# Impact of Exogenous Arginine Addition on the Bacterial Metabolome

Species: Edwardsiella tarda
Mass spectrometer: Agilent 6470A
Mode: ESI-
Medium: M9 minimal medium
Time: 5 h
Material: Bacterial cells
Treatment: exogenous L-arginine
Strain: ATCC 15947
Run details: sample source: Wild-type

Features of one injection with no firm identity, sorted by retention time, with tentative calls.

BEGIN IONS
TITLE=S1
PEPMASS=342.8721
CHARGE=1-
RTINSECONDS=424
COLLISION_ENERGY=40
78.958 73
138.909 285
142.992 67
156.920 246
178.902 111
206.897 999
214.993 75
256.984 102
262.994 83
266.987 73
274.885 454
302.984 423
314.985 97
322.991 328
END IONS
Reads as inorganic or metal-containing ion. Confidence 0.80. The spectrum may be mixed.

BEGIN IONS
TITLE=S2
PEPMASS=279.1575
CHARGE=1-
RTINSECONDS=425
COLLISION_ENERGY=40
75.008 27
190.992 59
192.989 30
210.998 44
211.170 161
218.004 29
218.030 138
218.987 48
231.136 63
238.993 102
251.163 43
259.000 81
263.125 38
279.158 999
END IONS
Ion formula C14H24NaO4-; adduct and structure open. Another ion of the same compound would help confirm this.

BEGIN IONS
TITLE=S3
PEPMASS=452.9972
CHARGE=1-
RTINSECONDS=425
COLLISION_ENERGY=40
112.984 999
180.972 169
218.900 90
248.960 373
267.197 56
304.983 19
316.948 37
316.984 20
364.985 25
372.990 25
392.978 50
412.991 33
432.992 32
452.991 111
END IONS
Reads as inorganic or metal-containing ion. Confidence 0.80. The spectrum may be mixed.

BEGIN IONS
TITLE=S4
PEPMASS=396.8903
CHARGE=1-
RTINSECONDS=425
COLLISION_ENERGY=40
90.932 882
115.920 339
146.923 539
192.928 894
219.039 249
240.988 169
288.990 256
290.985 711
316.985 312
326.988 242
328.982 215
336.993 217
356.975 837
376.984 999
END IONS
Reads as inorganic or metal-containing ion. Confidence 0.80. The spectrum may be mixed.

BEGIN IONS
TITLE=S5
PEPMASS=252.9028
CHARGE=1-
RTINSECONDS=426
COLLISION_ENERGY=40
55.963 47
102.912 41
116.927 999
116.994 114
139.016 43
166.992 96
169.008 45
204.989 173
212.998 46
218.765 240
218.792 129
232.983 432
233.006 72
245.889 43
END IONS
Reads as inorganic or metal-containing ion. Confidence 0.80.

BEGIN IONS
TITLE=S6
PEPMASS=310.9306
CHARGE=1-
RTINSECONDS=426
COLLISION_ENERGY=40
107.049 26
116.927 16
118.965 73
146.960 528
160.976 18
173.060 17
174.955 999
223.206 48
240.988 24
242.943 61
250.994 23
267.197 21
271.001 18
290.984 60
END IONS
Reads as inorganic or metal-containing ion. Confidence 0.80.

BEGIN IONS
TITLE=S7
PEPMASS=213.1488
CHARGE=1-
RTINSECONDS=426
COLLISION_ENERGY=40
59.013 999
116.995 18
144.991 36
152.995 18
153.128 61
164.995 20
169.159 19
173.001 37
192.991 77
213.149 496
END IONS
Ion formula probably C12H21O3-. Confidence 0.62.
Annotated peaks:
  59.013 = C2H3O2-
  153.128 = C10H17O- loss of C2H4O2
  213.149 = C12H21O3- precursor

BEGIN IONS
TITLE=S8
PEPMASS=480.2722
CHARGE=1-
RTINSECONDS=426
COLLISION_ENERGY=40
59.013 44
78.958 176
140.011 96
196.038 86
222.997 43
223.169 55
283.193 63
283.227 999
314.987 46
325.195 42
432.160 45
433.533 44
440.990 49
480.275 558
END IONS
C22H43NO8P-; most likely C22H44NO8P as [M-H]-. No structure assigned. Class: Glycerophospholipids. Confidence 0.95. The spectrum may be mixed.
Annotated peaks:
  59.013 = C2H3O2-
  78.958 = O3P-
  140.011 = C2H7NO4P-
  223.169 = C14H23O2-
  283.227 = C17H31O3-
  480.275 = C22H43NO8P- precursor

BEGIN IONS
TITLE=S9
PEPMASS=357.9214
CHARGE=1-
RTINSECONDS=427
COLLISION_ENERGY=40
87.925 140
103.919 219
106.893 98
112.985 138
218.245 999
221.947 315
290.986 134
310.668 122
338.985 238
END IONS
Reads as inorganic or metal-containing ion. Confidence 0.65.

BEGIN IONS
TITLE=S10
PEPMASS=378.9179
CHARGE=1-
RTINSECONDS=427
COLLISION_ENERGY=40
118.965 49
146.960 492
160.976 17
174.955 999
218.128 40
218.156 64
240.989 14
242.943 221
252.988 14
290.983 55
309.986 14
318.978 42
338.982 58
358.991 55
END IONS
Reads as inorganic or metal-containing ion. Confidence 0.80.

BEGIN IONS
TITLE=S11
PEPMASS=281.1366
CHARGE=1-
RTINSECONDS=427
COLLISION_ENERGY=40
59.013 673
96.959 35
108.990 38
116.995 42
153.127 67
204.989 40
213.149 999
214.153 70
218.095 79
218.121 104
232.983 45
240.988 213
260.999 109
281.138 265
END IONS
Candidate ion formulas, none certain: C15H21O5-, score 0.32.

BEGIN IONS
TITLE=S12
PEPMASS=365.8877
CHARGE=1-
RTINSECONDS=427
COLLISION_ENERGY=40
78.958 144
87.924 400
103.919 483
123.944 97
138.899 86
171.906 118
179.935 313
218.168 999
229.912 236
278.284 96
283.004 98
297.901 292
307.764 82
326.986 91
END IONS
Reads as inorganic or metal-containing ion. Confidence 0.65.

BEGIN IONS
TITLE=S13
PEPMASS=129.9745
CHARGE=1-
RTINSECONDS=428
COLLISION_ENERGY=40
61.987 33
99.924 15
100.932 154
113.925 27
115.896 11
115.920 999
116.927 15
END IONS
Reads as inorganic or metal-containing ion. Confidence 0.80.

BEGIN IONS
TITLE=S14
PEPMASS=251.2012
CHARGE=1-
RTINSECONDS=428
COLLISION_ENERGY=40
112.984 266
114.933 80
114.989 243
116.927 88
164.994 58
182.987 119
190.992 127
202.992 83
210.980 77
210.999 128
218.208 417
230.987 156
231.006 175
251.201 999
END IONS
Ion formula C16H27O2-; adduct and structure open. Another ion of the same compound would help confirm this. Some main peaks are unassigned, so the spectrum may be mixed. The spectrum may be mixed.

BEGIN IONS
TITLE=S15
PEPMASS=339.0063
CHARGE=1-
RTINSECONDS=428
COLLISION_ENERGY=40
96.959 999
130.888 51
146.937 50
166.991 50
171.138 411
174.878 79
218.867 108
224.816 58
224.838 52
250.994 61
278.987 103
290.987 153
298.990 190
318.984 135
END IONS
Reads as inorganic or metal-containing ion. Confidence 0.80. The spectrum may be mixed.

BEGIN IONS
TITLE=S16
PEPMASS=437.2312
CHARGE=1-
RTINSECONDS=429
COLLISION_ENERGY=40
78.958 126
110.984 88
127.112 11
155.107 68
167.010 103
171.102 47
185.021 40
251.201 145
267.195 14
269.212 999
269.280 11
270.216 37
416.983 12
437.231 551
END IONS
C20H38O8P-; most likely C20H39O8P as [M-H]-. No structure assigned. Confidence 0.71.
Annotated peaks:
  78.958 = O3P-
  110.984 = CH4O4P-
  155.107 = C9H15O2-
  167.010 = C4H8O5P-
  171.102 = C9H15O3-
  251.201 = C16H27O2-
  269.212 = C16H29O3-
  437.231 = C20H38O8P- precursor

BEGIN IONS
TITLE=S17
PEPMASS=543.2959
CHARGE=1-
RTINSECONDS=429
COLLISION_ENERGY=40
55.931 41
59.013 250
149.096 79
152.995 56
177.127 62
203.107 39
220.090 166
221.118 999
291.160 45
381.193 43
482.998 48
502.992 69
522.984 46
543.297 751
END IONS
Candidate ion formulas, none certain: C31H43O8-, score 0.64. The first would be C31H44O8 as [M-H]-. If C31H43O8-: fragment formulas: 381.193 C20H29O7-, 291.160 C17H23O4-, 221.118 C13H17O3-, 177.127 C12H17O-, 149.096 C10H13O-, 59.013 C2H3O2-.

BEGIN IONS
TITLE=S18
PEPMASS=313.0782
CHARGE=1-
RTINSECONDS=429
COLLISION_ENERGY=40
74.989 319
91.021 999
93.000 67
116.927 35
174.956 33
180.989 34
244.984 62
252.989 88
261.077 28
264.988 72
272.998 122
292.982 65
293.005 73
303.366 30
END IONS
Candidate ion formulas, none certain: C14H18ClN2O2S-, score 0.31. The spectrum may be mixed.

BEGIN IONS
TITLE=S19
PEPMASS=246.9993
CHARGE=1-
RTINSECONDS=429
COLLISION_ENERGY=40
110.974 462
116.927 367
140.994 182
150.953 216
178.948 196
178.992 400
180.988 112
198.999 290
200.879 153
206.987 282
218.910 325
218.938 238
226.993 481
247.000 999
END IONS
Ion formula probably C8H2F7O-. Some main peaks are unassigned, so the spectrum may be mixed.

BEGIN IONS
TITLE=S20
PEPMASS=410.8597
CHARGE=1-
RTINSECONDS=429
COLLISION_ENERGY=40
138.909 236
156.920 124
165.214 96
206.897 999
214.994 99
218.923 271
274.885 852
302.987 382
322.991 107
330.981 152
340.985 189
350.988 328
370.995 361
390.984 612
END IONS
Reads as inorganic or metal-containing ion. Confidence 0.80. The spectrum may be mixed.

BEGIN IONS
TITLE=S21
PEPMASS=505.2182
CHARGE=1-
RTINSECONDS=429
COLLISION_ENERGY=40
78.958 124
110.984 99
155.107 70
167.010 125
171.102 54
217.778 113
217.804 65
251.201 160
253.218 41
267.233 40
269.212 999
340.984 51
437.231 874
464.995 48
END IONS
Ion formula probably C21H39NaO10P-. Another ion of the same compound would help confirm this. Confidence 0.50.
Annotated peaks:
  78.958 = O3P-
  155.107 = C9H15O2-
  171.102 = C9H15O3-
  251.201 = C16H27O2-
  253.218 = C16H29O2-
  267.233 = C17H31O2-
  269.212 = C16H29O3-
  437.231 = C20H38O8P- loss of CHNaO2

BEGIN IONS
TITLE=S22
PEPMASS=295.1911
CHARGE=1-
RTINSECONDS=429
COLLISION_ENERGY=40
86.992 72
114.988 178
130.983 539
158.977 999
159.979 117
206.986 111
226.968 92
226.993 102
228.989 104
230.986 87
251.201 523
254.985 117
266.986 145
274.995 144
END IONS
Ion formula probably C17H27O4-. Some main peaks are unassigned, so the spectrum may be mixed. The spectrum may be mixed.

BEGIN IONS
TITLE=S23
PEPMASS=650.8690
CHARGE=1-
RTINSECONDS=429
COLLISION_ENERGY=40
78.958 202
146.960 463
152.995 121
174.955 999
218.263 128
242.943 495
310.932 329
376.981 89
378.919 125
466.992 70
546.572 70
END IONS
Reads as inorganic or metal-containing ion. Confidence 0.80.

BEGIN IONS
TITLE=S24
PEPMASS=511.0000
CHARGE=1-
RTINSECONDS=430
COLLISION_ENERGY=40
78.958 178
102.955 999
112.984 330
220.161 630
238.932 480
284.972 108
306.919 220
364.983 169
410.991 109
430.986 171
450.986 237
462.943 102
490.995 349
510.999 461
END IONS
Reads as inorganic or metal-containing ion. Confidence 0.80. The spectrum may be mixed.

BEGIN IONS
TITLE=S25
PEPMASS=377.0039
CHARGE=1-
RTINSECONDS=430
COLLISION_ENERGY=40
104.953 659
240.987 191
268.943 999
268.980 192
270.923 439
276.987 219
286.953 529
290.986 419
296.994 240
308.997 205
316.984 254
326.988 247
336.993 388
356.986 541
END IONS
Reads as inorganic or metal-containing ion. Confidence 0.80. The spectrum may be mixed.

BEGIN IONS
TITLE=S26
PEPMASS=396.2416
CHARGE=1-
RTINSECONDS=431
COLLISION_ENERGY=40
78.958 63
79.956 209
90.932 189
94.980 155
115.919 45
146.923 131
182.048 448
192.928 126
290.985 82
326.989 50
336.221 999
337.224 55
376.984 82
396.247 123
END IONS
Mass differences fit C2H4O2 to 336.221. Candidate ion formulas, none certain: C18H38NO6S-, score 0.21. The spectrum may be mixed.

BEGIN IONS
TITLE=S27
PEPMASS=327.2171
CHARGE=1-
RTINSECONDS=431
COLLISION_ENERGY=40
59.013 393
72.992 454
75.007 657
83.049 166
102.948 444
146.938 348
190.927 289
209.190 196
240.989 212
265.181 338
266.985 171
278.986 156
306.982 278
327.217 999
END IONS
Ion formula probably C18H31O5-. The spectrum may be mixed.

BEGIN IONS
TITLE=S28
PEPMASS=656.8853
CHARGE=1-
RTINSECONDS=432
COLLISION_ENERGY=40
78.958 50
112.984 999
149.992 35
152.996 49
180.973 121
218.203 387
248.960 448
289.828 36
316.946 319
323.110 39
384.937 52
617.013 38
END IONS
Reads as inorganic or metal-containing ion. Confidence 0.80.

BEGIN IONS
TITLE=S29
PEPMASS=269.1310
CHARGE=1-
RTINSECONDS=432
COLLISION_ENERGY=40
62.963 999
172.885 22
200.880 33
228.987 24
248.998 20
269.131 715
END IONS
Ion formula probably C14H22O3P-. Confidence 0.57.
Structure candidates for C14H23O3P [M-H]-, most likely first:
  (2,4-ditert-butylphenyl) dihydrogen phosphite, CC(C)(C)c1ccc(OP(O)O)c(C(C)(C)C)c1 7%
  8-phenyloctyl dihydrogen phosphite, OP(O)OCCCCCCCCc1ccccc1 4%
  (3,4-ditert-butylphenyl) dihydrogen phosphite, CC(C)(C)c1ccc(OP(O)O)cc1C(C)(C)C 3%
  (2,6-ditert-butylphenyl) dihydrogen phosphite, CC(C)(C)c1cccc(C(C)(C)C)c1OP(O)O 3%
  something else 83%
